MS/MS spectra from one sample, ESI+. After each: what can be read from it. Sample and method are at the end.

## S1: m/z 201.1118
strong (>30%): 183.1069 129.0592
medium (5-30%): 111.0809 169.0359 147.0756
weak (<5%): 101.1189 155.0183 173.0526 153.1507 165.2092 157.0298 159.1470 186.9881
Tentative composition C10H17O4+. A better scan would help confirm this. Much of the strong signal is not assigned to this ion. Observed at 81 s.

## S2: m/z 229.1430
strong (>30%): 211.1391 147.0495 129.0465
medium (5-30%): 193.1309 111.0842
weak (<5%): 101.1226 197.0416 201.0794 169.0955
Tentative composition C12H21O4+. A better scan would help confirm this. Much of the strong signal is not assigned to this ion. Observed at 82 s.

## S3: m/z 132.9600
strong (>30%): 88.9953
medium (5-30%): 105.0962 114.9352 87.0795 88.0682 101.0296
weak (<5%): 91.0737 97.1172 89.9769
Reads as inorganic or metal-containing ion. A better scan would help confirm this. Observed at 82 s.

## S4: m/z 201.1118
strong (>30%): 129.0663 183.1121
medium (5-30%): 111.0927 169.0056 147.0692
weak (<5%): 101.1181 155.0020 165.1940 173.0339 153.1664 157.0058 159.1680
Tentative composition C10H17O4+. A better scan would help confirm this. Much of the strong signal is not assigned to this ion. Observed at 82 s.

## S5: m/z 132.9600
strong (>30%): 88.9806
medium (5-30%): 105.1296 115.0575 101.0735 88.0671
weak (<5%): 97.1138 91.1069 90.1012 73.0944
Reads as inorganic or metal-containing ion. Observed at 83 s.

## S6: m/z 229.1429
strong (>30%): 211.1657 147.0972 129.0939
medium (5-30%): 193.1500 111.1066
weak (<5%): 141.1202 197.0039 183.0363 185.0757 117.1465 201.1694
Tentative composition C12H21O4+. A better scan would help confirm this. Much of the strong signal is not assigned to this ion. Observed at 84 s.

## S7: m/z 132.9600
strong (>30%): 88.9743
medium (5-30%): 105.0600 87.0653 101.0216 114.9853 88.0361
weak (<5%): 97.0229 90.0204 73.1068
Reads as inorganic or metal-containing ion. A better scan would help confirm this. Observed at 85 s.

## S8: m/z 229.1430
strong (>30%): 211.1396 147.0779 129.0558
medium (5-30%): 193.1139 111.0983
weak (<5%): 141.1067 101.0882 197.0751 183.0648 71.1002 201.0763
Tentative composition C12H21O4+. A better scan would help confirm this. Much of the strong signal is not assigned to this ion. Observed at 86 s.

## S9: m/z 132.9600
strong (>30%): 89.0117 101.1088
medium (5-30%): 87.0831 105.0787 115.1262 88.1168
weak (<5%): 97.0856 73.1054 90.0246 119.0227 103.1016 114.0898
Reads as inorganic or metal-containing ion. A better scan would help confirm this. Observed at 86 s.

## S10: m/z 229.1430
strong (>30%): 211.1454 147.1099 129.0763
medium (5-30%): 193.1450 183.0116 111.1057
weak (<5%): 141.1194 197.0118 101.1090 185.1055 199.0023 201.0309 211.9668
Tentative composition C12H21O4+. A better scan would help confirm this. Much of the strong signal is not assigned to this ion. Observed at 87 s.

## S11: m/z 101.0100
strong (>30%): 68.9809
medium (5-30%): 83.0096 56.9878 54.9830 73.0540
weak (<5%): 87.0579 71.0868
Reads as inorganic or metal-containing ion. A better scan would help confirm this. Observed at 89 s.

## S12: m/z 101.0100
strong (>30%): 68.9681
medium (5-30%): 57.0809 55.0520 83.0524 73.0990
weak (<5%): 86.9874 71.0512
Reads as inorganic or metal-containing ion. A better scan would help confirm this. Observed at 90 s.

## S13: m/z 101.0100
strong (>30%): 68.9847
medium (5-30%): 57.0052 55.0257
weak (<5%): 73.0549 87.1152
Reads as inorganic or metal-containing ion. A better scan would help confirm this. Observed at 91 s.

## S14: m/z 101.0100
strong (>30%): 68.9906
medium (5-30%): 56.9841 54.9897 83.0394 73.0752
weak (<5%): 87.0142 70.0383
Reads as inorganic or metal-containing ion. A better scan would help confirm this. Observed at 92 s.

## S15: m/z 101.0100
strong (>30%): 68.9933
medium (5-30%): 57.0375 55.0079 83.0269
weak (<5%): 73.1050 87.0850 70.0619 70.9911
Reads as inorganic or metal-containing ion. A better scan would help confirm this. Observed at 93 s.

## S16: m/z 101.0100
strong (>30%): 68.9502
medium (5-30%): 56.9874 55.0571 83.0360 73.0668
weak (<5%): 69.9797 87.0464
Reads as inorganic or metal-containing ion. Observed at 94 s.

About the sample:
Organism: Homo sapiens
Instrument: LTQ Orbitrap Velos (Thermo Scientific)
Preparation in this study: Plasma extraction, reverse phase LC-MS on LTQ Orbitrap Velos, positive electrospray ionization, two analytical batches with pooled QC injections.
Material: maternal plasma
Study: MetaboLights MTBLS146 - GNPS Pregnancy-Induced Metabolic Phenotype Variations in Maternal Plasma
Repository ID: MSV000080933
